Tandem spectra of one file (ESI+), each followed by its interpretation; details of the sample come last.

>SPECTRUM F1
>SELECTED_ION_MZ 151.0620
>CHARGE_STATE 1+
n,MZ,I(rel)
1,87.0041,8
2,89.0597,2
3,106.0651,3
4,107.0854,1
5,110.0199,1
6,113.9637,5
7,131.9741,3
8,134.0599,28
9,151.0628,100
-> Fragments with one fitting formula: 106.0651 C7H8N+, 89.0597 C4H9O2+. No confident formula. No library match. tR 378 s.

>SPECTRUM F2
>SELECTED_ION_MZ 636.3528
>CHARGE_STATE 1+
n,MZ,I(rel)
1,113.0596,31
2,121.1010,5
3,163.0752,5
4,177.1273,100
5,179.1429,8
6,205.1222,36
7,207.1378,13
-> Tentative composition C37H50NO8+. Another ion of the same compound would help confirm this. tR 394 s.
Peaks: 113.0596 = C6H9O2+ | 121.1010 = C9H13+ | 163.0752 = C10H11O2+ | 177.1273 = C12H17O+ | 179.1429 = C12H19O+ | 205.1222 = C13H17O2+ | 207.1378 = C13H19O2+

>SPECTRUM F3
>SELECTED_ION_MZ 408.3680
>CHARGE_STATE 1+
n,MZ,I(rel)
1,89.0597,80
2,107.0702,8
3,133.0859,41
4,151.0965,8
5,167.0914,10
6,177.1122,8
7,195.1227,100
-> [M+NH4]+ of C22H46O5; a weak lead is 2-[2-[2-(2-tetradecoxyethoxy)ethoxy]ethoxy]ethanol, CCCCCCCCCCCCCCOCCOCCOCCOCCO or something close to it. Likely class: Organooxygen compounds. tR 382 s.
Ranked candidates for C22H46O5 [M+NH4]+: 2-[2-[2-(2-tetradecoxyethoxy)ethoxy]ethoxy]ethanol, CCCCCCCCCCCCCCOCCOCCOCCOCCO (63%) | none of these (37%)
Peaks: 107.0702 = C4H11O3+ | 151.0965 = C6H15O4+ | 167.0914 = C6H15O5+ | 195.1227 = C8H19O5+

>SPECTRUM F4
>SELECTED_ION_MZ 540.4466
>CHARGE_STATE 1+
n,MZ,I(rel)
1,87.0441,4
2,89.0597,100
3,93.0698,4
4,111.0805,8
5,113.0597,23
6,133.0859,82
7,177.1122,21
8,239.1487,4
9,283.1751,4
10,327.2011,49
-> [M+NH4]+ of C28H58O8; a weak lead is CCCCCCCCCCCCCCOCCOCCOCCOCCOCCOCCOCCO or something close to it. tR 379 s.
Ranked candidates for C28H58O8 [M+NH4]+: CCCCCCCCCCCCCCOCCOCCOCCOCCOCCOCCOCCO (59%) | none of these (41%)
Peaks: 87.0441 = C4H7O2+ | 93.0698 = C7H9+ | 111.0805 = C7H11O+ | 113.0597 = C6H9O2+ | 239.1487 = C10H23O6+ | 283.1751 = C12H27O7+ | 327.2011 = C14H31O8+

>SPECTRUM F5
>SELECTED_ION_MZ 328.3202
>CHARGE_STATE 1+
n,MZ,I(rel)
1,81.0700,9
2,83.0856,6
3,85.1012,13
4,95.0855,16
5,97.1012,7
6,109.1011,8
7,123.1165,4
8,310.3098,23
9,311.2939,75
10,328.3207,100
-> [M+H]+ of C20H41NO2; probably NAE 18:0, CCCCCCCCCCCCCCCCCC(=O)NCCO or a near isomer. tR 390 s.
Ranked candidates for C20H41NO2 [M+H]+: NAE 18:0, CCCCCCCCCCCCCCCCCC(=O)NCCO (82%) | none of these (18%)
Peaks: 81.0700 = C6H9+ | 83.0856 = C6H11+ | 85.1012 = C6H13+ | 95.0855 = C7H11+ | 97.1012 = C7H13+ | 109.1011 = C8H13+ | 123.1165 = C9H15+ | 310.3098 = C20H40NO+ | 311.2939 = C20H39O2+ | 328.3207 = C20H42NO2+ precursor

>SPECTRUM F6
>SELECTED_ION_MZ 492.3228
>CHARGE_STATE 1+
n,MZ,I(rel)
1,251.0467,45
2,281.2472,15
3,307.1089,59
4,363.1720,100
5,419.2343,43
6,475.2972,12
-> Tentatively bis(2,4-ditert-butylphenyl) hydrogen phosphate, CC(C)(C)c1ccc(OP(=O)(O)Oc2ccc(C(C)(C)C)cc2C(C)(C)C)c(C(C)(C)C)c1 (C28H43O4P, [M+NH4]+). Likely class: Organic phosphoric acids and derivatives. tR 376 s.
Ranked candidates for C28H43O4P [M+NH4]+: bis(2,4-ditert-butylphenyl) hydrogen phosphate, CC(C)(C)c1ccc(OP(=O)(O)Oc2ccc(C(C)(C)C)cc2C(C)(C)C)c(C(C)(C)C)c1 (63%) | bis(2,6-ditert-butylphenyl) hydrogen phosphate, CC(C)(C)c1cccc(C(C)(C)C)c1OP(=O)(O)Oc1c(C(C)(C)C)cccc1C(C)(C)C (4%) | bis(3,5-ditert-butylphenyl) hydrogen phosphate, CC(C)(C)c1cc(OP(=O)(O)Oc2cc(C(C)(C)C)cc(C(C)(C)C)c2)cc(C(C)(C)C)c1 (3%) | none of these (30%)
Peaks: 251.0467 = C12H12O4P+ | 307.1089 = C16H20O4P+ | 363.1720 = C20H28O4P+ | 419.2343 = C24H36O4P+ | 475.2972 = C28H44O4P+

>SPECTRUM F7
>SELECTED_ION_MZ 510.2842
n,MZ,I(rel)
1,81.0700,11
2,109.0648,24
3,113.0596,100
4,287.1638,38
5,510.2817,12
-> Tentative composition C30H40NO6+. tR 392 s.
Peaks: 81.0700 = C6H9+ | 109.0648 = C7H9O+ | 113.0596 = C6H9O2+ | 287.1638 = C18H23O3+ | 510.2817 = C30H40NO6+ precursor

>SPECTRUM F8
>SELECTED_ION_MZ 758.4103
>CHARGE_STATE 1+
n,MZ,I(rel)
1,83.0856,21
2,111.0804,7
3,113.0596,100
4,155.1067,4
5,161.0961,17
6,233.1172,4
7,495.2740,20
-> Ranked ion formulas (unconfirmed): C41H60NO12+ 0.51. Under C41H60NO12+: assigned ions: 495.2740 C30H39O6+, 233.1172 C14H17O3+, 161.0961 C11H13O+, 155.1067 C9H15O2+, 113.0596 C6H9O2+, 111.0804 C7H11O+, 83.0856 C6H11+. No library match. tR 390 s.

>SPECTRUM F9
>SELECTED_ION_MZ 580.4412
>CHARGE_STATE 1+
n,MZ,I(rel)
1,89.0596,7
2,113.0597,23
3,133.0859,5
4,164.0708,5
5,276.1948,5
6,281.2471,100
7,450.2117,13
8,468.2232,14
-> Likely formula C30H58O9 ([M+NH4]+, ion C30H62NO9+). tR 373 s.
Ranked candidates for C30H58O9 [M+NH4]+: CCCCCCC=CCCCCCCCC(=O)OCCOCCOCCOCCOCCOCCOCCO (in silico) (20%) | none of these (80%)
Peaks: 89.0596 = C4H9O2+ | 113.0597 = C6H9O2+ | 133.0859 = C6H13O3+ | 164.0708 = C9H10NO2+ | 276.1948 = C17H26NO2+ | 281.2471 = C18H33O2+

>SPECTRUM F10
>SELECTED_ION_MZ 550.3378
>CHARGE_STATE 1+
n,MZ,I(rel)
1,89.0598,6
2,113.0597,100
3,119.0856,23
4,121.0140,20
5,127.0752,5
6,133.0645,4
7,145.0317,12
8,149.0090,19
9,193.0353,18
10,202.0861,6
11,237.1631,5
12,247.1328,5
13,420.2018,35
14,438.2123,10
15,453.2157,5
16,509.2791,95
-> Fragments with one fitting formula: 119.0856 C9H11+, 89.0598 C4H9O2+. No confident formula. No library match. tR 384 s.

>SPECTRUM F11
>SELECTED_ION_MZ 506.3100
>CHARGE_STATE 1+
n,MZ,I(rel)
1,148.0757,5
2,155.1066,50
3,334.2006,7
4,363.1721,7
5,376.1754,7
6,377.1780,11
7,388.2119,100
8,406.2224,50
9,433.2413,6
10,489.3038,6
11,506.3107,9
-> Tentative composition C28H44NO7+. tR 380 s.
Peaks: 148.0757 = C9H10NO+ | 155.1066 = C9H15O2+ | 334.2006 = C19H28NO4+ | 376.1754 = C20H26NO6+ | 388.2119 = C22H30NO5+ | 406.2224 = C22H32NO6+ | 506.3107 = C28H44NO7+ precursor

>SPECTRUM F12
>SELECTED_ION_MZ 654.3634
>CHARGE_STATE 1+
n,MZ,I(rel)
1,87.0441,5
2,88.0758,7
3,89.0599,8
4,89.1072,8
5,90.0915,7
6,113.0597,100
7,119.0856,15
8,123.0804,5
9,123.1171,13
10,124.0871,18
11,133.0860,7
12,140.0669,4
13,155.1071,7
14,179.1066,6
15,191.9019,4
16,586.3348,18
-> Tentative composition C37H52NO9+. tR 387 s.
Ranked candidates: CC1OC(OC2CCC3(C=NCCc4ccc(O)cc4)C4CCC5(C)C(C6=CC(=O)OC6)CCC5(O)C4CCC3(O)C2)CC(O)C1O as [M+H]+ (24%) | CC1OC(OC2CCC3(C=O)C4CCC5(C)C(C6=CC(=O)OC6)CCC5(O)C4CCC3(O)C2)CC2OC(C)(c3ccccc3)OC12 as [M+NH4]+ (10%) | none of these (66%)
Peaks: 87.0441 = C4H7O2+ | 88.0758 = C4H10NO+ | 90.0915 = C4H12NO+ | 113.0597 = C6H9O2+ | 119.0856 = C9H11+ | 123.0804 = C8H11O+ | 123.1171 = C9H15+ | 155.1071 = C9H15O2+ | 179.1066 = C11H15O2+ | 586.3348 = C33H48NO8+

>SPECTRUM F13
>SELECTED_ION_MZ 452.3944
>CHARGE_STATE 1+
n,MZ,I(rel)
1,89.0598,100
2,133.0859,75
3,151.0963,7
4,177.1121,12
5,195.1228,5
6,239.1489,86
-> [M+NH4]+ of C24H50O6; probably CCCCCCCCCCCCCCOCCOCCOCCOCCOCCO or a near isomer. Likely class: Organooxygen compounds. tR 381 s.
Ranked candidates for C24H50O6 [M+NH4]+: CCCCCCCCCCCCCCOCCOCCOCCOCCOCCO (75%) | none of these (25%)
Peaks: 151.0963 = C6H15O4+ | 195.1228 = C8H19O5+ | 239.1489 = C10H23O6+

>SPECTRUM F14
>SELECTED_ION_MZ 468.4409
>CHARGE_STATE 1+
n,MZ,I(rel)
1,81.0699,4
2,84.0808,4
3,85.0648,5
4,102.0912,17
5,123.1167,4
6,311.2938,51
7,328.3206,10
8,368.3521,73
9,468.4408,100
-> [M+H]+ of C29H57NO3; probably CCCCCCCCCCCCCCCCCC(=O)OCCN1C(C)(C)CC(O)CC1(C)C or a near isomer. Likely class: Fatty Acyls. tR 380 s.
Ranked candidates for C29H57NO3 [M+H]+: CCCCCCCCCCCCCCCCCC(=O)OCCN1C(C)(C)CC(O)CC1(C)C (71%) | none of these (29%)
Peaks: 81.0699 = C6H9+ | 84.0808 = C5H10N+ | 85.0648 = C5H9O+ | 102.0912 = C5H12NO+ | 123.1167 = C9H15+ | 311.2938 = C20H39O2+ | 328.3206 = C20H42NO2+ | 368.3521 = C23H46NO2+ | 468.4408 = C29H58NO3+ precursor

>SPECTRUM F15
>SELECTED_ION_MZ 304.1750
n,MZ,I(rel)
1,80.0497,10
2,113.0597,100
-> Ion formula C14H26NO6+; adduct and structure open. This scan alone may not settle the call. tR 377 s.
Ranked candidates for C14H22O6 [M+NH4]+: C=C(C)C(=O)OCCOCCOCCOC(=O)C(=C)C (30%) | none of these (70%)
Peaks: 80.0497 = C5H6N+ | 113.0597 = C6H9O2+

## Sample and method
Organism: Homo sapiens
Instrument: Q Exactive
This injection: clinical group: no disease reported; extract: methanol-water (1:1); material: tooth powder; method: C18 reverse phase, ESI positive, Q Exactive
Project: phase2 1000 teeth
Keywords: Teeth, Stains
Repository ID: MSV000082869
